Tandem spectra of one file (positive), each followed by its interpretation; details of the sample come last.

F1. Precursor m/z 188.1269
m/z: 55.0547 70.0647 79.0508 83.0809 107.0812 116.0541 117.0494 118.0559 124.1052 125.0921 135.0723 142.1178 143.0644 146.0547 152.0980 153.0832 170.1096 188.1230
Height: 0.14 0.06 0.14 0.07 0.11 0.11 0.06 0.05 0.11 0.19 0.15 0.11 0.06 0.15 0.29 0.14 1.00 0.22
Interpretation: Ion formula probably C9H18NO3+. Some main peaks are unassigned, so the spectrum may be mixed. Elutes at 0.3 min.

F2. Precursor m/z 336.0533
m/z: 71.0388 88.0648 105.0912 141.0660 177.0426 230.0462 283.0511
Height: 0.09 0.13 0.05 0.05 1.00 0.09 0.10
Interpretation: Reads as metal adduct ion. (p = 0.55). Elutes at 0.3 min.

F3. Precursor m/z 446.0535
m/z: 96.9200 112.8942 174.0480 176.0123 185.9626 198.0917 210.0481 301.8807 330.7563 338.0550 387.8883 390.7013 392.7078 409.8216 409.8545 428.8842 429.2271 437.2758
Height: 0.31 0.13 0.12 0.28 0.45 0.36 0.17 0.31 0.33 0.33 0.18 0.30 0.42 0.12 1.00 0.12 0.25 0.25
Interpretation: Reads as inorganic or metal-containing ion. (p = 0.65). Elutes at 0.3 min.

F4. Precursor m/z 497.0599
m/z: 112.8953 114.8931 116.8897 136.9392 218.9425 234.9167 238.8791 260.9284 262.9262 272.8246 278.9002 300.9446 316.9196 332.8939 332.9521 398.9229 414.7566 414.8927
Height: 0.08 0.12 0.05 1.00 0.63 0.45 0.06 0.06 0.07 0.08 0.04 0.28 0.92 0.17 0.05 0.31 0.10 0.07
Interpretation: Reads as inorganic or metal-containing ion. (p = 0.80). Elutes at 0.3 min.

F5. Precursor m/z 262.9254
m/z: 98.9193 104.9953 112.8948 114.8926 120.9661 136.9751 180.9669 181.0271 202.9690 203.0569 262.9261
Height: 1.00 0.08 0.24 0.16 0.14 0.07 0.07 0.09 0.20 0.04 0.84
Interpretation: Reads as inorganic or metal-containing ion. (p = 0.80). Elutes at 0.4 min.

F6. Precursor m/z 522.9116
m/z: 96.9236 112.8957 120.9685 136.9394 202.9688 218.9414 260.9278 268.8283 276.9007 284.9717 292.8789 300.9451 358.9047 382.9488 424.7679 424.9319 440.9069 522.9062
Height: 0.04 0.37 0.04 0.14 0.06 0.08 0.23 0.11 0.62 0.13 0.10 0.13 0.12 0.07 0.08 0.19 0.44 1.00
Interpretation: Reads as inorganic or metal-containing ion. (p = 0.80). Elutes at 0.4 min.

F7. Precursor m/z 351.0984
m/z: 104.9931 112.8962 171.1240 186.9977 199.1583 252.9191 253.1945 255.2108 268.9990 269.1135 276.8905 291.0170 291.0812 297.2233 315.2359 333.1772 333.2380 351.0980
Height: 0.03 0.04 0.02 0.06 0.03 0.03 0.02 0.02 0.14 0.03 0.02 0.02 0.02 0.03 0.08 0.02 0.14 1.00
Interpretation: Unassigned. Elutes at 0.5 min.

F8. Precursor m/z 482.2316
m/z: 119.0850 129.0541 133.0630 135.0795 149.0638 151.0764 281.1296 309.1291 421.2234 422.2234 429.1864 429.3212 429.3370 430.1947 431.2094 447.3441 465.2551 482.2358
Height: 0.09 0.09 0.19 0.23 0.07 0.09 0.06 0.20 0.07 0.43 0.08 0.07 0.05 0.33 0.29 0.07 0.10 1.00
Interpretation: Low-mass fragments fit 151.0764 C9H11O2+, 119.0850 C9H11+. Elutes at 0.6 min.

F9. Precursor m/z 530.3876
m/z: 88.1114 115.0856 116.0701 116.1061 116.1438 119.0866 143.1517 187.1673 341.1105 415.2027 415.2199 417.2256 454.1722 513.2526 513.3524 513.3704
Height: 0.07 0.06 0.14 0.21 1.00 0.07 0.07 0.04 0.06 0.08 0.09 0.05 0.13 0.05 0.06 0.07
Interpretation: Low-mass fragments fit 119.0866 C9H11+, 116.1438 C7H18N+, 116.0701 C5H10NO2+, 88.1114 C5H14N+. Elutes at 0.6 min.

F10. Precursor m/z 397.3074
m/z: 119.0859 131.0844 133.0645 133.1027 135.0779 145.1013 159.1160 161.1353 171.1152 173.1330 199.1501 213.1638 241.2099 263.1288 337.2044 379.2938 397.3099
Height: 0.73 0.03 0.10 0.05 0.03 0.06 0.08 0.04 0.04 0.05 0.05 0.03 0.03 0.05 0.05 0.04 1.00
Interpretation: Low-mass fragments fit 173.1330 C13H17+, 145.1013 C11H13+, 119.0859 C9H11+. Elutes at 0.8 min.

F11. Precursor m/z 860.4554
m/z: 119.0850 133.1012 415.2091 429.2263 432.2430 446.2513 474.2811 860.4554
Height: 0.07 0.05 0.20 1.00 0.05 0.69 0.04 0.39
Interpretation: Low-mass fragments fit 133.1012 C10H13+, 119.0850 C9H11+. Elutes at 0.8 min.

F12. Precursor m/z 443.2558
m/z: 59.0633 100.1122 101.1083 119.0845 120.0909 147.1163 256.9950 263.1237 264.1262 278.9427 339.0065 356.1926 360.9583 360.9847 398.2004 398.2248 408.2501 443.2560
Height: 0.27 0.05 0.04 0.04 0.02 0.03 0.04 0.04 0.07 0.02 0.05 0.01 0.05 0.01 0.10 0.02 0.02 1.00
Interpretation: Losses from the precursor: C2H7N to 398.2004. Low-mass fragments fit 147.1163 C11H15+, 101.1083 C5H13N2+, 100.1122 C6H14N+. Elutes at 1.0 min.

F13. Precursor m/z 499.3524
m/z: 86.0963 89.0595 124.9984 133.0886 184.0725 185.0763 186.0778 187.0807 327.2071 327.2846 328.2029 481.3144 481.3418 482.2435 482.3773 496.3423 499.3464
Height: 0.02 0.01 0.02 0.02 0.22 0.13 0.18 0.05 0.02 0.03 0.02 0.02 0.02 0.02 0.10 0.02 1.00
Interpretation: Low-mass fragments fit 89.0595 C4H9O2+, 86.0963 C5H12N+. Elutes at 1.4 min.

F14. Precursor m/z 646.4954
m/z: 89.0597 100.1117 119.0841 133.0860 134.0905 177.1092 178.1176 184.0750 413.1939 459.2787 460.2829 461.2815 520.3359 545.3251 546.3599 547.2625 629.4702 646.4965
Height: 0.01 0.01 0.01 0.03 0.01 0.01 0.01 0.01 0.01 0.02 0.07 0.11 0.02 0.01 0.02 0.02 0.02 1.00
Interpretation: Losses from the precursor: NH3 to 629.4702. Low-mass fragments fit 100.1117 C6H14N+, 89.0597 C4H9O2+. Elutes at 1.4 min.

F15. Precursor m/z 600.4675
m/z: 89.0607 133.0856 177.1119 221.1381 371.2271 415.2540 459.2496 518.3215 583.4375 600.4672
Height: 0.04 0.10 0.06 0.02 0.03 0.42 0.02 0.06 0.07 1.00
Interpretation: [M+NH4]+ of C30H62O10; a weak lead is Polidocanol, CCCCCCCCCCCCOCCOCCOCCOCCOCCOCCOCCOCCOCCO or something close to it. Class: Organooxygen compounds. (p = 0.66). Elutes at 1.5 min.
Candidates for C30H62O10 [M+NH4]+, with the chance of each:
Polidocanol, CCCCCCCCCCCCOCCOCCOCCOCCOCCOCCOCCOCCOCCO (66%)
CCCCCCCCCCC(C)OCCOCCOCCOCCOCCOCCOCCOCCOCCO (in silico) (3%)
other (31%)
Annotated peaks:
600.4672 = precursor
415.2540 = C18H39O10+ loss of C12H27N
371.2271 = C16H35O9+
221.1381 = C10H21O5+
177.1119 = C8H17O4+
133.0856 = C6H13O3+
89.0607 = C4H9O2+

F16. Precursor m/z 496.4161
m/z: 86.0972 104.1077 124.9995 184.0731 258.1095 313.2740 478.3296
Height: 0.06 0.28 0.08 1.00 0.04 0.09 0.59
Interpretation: Low-mass fragments fit 104.1077 C5H14NO+, 86.0972 C5H12N+. Commonly read as 104.1077 (choline), though other structures fit. Elutes at 1.7 min.

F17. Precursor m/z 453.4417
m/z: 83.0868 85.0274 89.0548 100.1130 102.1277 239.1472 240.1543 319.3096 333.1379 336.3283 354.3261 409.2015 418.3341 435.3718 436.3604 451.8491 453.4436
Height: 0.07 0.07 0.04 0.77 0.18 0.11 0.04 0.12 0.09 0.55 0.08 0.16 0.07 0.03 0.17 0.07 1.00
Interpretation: Low-mass fragments fit 102.1277 C6H16N+, 100.1130 C6H14N+. Formula candidates: C28H57N2O2+ (score 0.13, explains 42%). Elutes at 2.0 min.

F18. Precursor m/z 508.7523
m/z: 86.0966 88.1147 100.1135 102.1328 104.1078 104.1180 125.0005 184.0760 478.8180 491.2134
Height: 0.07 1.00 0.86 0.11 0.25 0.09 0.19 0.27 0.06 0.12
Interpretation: Low-mass fragments fit 104.1180 C4H14N3+, 104.1078 C5H14NO+, 86.0966 C5H12N+. Commonly read as 104.1078 (choline), though other structures fit. Elutes at 2.0 min.

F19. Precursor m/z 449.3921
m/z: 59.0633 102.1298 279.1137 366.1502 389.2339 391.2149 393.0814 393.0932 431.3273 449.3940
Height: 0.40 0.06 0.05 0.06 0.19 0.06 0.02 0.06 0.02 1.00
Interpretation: Ion formula probably C24H53N2O5+. This ion alone may not settle the call. Elutes at 2.6 min.

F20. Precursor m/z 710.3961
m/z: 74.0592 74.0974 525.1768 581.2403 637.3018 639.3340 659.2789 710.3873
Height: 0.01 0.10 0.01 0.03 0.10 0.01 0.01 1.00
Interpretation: Low-mass fragments fit 74.0974 C4H12N+, 74.0592 C3H8NO+. Elutes at 2.6 min.

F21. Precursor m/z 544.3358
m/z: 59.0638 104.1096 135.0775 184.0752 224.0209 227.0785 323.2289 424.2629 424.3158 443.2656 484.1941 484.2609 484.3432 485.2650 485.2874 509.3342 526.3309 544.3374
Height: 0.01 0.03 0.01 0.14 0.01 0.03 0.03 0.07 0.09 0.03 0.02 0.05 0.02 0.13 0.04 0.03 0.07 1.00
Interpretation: Losses from the precursor: C3H9N to 485.2650. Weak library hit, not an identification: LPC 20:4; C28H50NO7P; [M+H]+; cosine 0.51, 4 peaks. Elutes at 3.1 min.

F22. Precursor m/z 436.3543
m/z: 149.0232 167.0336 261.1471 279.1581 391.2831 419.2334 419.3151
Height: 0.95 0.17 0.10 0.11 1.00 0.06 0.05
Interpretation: Formula candidates: C23H51NO4P+ (score 0.12, explains 67%). Elutes at 3.3 min.

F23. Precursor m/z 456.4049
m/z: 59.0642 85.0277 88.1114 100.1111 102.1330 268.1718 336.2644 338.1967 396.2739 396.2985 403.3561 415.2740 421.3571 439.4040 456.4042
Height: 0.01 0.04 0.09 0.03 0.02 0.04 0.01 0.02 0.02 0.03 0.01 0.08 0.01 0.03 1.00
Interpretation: Low-mass fragments fit 88.1114 C5H14N+, 85.0277 C4H5O2+. Elutes at 3.3 min.

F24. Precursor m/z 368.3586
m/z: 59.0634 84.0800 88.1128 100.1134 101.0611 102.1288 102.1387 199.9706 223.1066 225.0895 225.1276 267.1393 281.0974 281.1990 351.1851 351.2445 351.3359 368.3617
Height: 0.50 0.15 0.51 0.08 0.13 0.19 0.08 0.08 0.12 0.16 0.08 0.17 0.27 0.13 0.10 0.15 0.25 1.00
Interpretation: Low-mass fragments fit 102.1288 C6H16N+, 88.1128 C5H14N+, 84.0800 C5H10N+. Commonly read as 84.0800 (lysine or pipecolate immonium), though other structures fit. Elutes at 3.8 min.

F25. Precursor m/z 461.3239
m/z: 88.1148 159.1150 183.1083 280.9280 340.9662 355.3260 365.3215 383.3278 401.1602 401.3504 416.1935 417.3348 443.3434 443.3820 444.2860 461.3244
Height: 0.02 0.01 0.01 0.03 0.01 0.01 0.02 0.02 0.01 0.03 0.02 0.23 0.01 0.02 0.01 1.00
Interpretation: Ion formula probably C26H46NaO5+. This ion alone may not settle the call. (p = 0.60). Elutes at 4.0 min.
Annotated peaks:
461.3244 = precursor
417.3348 = C25H46NaO3+ loss of CO2
383.3278 = C25H44NaO+ loss of CH2O4

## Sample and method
Species: Rattus norvegicus
Treatment: untrained control
Strain: high responder to training (HRT)
Sex: Female
Method: RP LC-QTOF
Time: 106 week of age
Material: plasma
Study: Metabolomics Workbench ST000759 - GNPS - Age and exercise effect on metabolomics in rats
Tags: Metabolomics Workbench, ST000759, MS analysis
